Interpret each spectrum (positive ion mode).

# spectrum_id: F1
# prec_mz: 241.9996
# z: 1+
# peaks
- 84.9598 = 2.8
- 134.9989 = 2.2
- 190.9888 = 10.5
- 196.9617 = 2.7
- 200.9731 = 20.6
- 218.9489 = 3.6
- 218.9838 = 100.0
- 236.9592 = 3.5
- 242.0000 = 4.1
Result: Reads as inorganic or metal-containing ion. Eluted at 0.6 min.

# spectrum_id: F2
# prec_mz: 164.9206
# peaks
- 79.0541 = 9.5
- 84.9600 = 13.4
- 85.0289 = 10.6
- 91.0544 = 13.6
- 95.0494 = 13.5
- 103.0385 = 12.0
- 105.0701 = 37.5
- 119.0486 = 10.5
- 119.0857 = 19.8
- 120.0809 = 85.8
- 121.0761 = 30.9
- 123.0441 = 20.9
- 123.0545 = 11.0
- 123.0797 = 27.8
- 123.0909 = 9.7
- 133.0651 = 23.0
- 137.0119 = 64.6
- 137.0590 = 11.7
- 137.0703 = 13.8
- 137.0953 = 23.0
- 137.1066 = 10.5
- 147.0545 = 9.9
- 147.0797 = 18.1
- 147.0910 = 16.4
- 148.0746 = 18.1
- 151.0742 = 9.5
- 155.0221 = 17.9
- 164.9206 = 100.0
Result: Not annotated. Eluted at 0.6 min.

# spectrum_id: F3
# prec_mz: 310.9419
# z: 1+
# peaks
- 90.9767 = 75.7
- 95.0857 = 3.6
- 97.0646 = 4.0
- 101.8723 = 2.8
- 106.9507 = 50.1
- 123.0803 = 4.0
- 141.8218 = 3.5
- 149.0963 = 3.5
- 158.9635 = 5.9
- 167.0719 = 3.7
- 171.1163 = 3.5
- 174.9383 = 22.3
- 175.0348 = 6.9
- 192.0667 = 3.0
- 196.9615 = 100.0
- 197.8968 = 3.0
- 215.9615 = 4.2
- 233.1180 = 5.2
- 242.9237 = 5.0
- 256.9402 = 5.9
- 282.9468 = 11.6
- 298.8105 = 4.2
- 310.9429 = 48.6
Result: Reads as inorganic or metal-containing ion. Eluted at 0.6 min.

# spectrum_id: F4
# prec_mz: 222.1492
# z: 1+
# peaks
- 91.0543 = 4.1 C7H7+
- 98.0602 = 1.2 C5H8NO+
- 107.0856 = 7.7 C8H11+
- 116.0707 = 11.4 C5H10NO2+
- 120.0809 = 0.5 C8H10N+
- 130.0862 = 0.7 C6H12NO2+ (loss of C7H8)
- 160.1117 = 0.6 C11H14N+ (loss of C2H6O2)
- 162.0907 = 1.0 C10H12NO+ (loss of C3H8O)
- 163.0392 = 1.3
- 163.0751 = 1.3 C10H11O2+ (loss of C3H9N)
- 164.1437 = 0.6 C11H18N+ (loss of C2H2O2)
- 176.0699 = 0.8
- 176.1065 = 1.9 C11H14NO+ (loss of C2H6O)
- 178.0864 = 0.9 C10H12NO2+ (loss of C3H8)
- 178.1222 = 1.6 C11H16NO+ (loss of C2H4O)
- 190.0990 = 0.6
- 204.1023 = 3.4
- 204.1189 = 1.0
- 204.1392 = 1.7 C13H18NO+ (loss of H2O)
- 205.0740 = 0.6
- 222.1487 = 100.0 C13H20NO2+ precursor
Result: Best ion formula, uncertain: C13H20NO2+. Eluted at 0.7 min.

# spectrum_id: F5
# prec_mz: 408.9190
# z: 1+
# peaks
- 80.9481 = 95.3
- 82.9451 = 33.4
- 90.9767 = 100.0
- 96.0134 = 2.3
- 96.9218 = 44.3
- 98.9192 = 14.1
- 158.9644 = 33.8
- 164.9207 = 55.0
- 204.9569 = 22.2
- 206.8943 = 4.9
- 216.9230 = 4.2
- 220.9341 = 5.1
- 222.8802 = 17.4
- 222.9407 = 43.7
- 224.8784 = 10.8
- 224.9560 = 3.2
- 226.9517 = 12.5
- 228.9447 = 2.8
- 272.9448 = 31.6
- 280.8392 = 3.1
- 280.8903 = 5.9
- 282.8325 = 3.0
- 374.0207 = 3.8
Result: Reads as inorganic or metal-containing ion. Eluted at 0.6 min.

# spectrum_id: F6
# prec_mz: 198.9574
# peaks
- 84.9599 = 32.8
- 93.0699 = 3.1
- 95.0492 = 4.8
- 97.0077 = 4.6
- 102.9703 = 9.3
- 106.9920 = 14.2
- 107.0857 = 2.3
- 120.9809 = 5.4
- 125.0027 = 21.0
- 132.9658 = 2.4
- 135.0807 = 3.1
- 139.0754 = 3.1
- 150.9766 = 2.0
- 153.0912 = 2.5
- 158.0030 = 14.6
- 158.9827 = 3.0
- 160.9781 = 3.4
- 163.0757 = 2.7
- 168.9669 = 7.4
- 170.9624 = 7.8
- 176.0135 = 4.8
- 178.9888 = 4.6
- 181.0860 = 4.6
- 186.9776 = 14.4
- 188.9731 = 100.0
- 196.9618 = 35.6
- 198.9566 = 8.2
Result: Reads as inorganic or metal-containing ion. A better scan would help confirm this. Eluted at 0.6 min.

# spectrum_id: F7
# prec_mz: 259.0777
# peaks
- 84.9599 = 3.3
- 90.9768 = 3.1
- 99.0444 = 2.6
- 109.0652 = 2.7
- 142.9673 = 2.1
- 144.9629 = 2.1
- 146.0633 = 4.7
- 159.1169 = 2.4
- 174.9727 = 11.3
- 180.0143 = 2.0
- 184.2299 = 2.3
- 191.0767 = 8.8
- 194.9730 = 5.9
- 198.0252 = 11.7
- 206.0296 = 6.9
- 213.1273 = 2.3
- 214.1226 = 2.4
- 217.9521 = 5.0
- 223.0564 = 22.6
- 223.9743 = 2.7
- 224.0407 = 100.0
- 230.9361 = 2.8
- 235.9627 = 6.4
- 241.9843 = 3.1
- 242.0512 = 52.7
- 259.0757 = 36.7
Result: Neutral losses: NH3 to 242.0512, H2O + NH3 to 224.0407, 2 H2O to 223.0564. Eluted at 0.6 min.

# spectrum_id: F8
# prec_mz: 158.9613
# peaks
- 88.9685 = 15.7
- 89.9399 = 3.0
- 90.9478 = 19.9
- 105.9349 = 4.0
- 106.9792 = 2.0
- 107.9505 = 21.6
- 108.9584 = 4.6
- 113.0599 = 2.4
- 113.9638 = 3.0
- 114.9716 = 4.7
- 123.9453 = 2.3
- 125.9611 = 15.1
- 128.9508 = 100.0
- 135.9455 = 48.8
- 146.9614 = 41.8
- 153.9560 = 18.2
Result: Reads as inorganic or metal-containing ion. Eluted at 0.5 min.

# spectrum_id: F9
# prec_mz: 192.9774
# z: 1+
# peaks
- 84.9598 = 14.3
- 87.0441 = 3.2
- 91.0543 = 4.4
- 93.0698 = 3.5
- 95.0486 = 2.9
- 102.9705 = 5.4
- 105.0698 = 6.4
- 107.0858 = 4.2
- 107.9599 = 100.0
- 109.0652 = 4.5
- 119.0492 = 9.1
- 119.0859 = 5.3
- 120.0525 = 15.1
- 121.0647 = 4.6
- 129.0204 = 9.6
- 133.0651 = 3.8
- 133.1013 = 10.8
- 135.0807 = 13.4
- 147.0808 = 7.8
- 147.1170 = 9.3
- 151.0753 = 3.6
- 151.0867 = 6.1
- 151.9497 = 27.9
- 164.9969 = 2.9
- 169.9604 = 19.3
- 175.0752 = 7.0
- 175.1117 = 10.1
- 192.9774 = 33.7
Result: Reads as calcium adduct ion (CaC3H4N3O3Na+). A better scan would help confirm this. Eluted at 0.6 min.

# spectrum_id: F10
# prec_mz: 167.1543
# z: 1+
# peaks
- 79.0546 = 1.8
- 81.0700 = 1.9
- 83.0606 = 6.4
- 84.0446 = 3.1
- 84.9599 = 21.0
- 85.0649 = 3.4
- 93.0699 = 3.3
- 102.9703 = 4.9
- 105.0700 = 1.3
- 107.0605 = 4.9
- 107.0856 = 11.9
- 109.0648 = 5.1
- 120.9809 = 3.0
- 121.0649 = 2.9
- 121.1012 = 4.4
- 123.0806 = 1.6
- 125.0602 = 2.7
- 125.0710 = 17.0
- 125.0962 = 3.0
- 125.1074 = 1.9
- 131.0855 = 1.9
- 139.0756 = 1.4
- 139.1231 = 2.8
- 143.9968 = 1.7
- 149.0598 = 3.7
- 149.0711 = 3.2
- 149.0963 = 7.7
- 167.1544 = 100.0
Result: Best ion formula, uncertain: C10H19N2+. This spectrum alone may not be enough to confirm it. Eluted at 0.5 min.

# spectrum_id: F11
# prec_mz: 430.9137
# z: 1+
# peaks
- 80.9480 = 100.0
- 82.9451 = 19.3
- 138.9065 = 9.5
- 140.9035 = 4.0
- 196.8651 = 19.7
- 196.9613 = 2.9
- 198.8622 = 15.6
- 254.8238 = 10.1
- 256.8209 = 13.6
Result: Reads as inorganic or metal-containing ion. Eluted at 0.6 min.

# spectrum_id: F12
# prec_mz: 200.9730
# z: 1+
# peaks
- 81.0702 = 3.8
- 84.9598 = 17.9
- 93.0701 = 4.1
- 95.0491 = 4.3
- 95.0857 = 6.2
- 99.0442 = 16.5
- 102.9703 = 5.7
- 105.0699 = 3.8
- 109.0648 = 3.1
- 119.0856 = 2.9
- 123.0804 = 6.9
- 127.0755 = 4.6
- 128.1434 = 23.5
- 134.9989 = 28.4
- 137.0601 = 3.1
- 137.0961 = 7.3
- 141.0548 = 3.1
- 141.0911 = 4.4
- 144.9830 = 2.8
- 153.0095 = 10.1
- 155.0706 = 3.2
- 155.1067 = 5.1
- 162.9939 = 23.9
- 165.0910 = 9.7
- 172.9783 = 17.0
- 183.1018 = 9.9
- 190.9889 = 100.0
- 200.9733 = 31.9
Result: Reads as calcium adduct ion (CaC8H3NO3+). Eluted at 0.5 min.

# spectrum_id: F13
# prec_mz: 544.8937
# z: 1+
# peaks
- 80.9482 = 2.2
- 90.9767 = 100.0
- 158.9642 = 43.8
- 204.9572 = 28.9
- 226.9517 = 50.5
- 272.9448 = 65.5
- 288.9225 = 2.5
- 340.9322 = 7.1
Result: Reads as inorganic or metal-containing ion. Eluted at 0.6 min.

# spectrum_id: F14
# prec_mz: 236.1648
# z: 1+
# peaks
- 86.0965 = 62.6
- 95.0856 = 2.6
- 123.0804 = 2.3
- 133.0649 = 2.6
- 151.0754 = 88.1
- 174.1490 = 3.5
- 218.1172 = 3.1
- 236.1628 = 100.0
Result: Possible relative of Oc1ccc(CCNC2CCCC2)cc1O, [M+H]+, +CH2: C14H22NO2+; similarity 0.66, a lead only. Tentative formulas, best first: C14H22NO2+ (91% of fragment height). If right, neutral C14H21NO2, [M+H]+. Assuming C14H22NO2+: assigned ions: 151.0754 C9H11O2+, 86.0965 C5H12N+. Eluted at 0.7 min.

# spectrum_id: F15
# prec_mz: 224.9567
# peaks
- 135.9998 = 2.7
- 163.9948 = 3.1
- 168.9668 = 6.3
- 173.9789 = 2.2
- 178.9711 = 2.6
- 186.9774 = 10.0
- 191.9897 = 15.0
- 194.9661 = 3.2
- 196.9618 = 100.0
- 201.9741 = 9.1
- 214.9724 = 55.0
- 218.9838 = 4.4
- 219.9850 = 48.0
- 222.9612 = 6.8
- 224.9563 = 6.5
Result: Reads as inorganic or metal-containing ion. Eluted at 0.6 min.

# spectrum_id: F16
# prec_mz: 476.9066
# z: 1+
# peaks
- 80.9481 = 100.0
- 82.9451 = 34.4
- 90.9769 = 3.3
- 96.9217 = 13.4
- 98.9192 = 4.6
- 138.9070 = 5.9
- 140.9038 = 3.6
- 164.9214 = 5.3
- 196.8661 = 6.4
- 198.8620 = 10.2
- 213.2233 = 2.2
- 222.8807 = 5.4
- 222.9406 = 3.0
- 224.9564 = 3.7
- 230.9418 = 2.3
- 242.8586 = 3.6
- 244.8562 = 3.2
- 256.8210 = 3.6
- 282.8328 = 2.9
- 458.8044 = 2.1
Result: Reads as inorganic or metal-containing ion. Eluted at 0.6 min.

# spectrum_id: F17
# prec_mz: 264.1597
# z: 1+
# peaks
- 112.0760 = 0.7 C6H10NO+
- 120.0809 = 0.6 C8H10N+
- 134.0968 = 0.7 C9H12N+
- 144.0656 = 3.6 C6H10NO3+
- 160.1124 = 1.0 C11H14N+
- 174.0916 = 0.6 C11H12NO+ (loss of C4H10O2)
- 176.1066 = 1.2 C11H14NO+ (loss of C4H8O2)
- 178.0863 = 0.6 C10H12NO2+ (loss of C5H10O)
- 184.0885 = 0.6
- 190.0864 = 0.9 C11H12NO2+ (loss of C4H10O)
- 190.1227 = 1.2 C12H16NO+ (loss of C3H6O2)
- 200.1060 = 0.9
- 202.1231 = 1.3 C13H16NO+ (loss of C2H6O2)
- 204.1010 = 1.4
- 204.1374 = 0.9
- 215.1067 = 0.9 C14H15O2+ (loss of CH7NO)
- 218.1170 = 2.7 C13H16NO2+ (loss of C2H6O)
- 218.1528 = 0.8
- 219.1142 = 0.6
- 220.1316 = 1.5
- 228.1025 = 1.2
- 228.1387 = 0.7 C15H18NO+ (loss of 2 H2O)
- 232.0950 = 0.7
- 246.1129 = 6.8
- 246.1496 = 3.9 C15H20NO2+ (loss of H2O)
- 246.1863 = 0.6
- 247.1093 = 1.8
- 264.1598 = 100.0 C15H22NO3+ precursor
Result: The ion is C15H22NO3+. Eluted at 0.7 min.

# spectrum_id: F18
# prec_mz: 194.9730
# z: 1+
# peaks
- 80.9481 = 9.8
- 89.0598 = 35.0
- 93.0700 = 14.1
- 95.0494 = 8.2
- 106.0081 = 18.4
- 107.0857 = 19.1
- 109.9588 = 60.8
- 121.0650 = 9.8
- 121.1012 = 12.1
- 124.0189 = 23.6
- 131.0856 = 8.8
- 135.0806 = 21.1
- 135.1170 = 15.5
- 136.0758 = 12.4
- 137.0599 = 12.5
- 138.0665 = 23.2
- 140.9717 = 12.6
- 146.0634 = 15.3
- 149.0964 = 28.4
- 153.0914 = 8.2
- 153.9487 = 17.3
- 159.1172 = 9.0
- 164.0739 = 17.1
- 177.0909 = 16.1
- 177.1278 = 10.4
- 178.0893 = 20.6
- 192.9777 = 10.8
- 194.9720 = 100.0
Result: Reads as inorganic or metal-containing ion. A better scan would help confirm this. Eluted at 0.6 min.

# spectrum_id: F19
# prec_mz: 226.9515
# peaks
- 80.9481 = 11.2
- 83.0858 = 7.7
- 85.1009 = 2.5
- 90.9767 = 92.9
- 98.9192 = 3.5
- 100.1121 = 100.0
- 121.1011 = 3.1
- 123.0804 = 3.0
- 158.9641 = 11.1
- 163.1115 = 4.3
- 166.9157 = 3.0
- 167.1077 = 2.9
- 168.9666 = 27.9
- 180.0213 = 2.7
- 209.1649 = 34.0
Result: Reads as salt cluster ion (C3H3O6Na4+). A better scan would help confirm this. Eluted at 0.6 min.

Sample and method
Source given for the study: environmental samples
MS platform: Q Exactive
Study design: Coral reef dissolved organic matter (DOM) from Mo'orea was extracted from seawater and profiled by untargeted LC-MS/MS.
Material: seawater DOM (PPL extract)
Setting: coral reef, Mo'orea
Method: Q Exactive LC-MS/MS, PPL extract
Project: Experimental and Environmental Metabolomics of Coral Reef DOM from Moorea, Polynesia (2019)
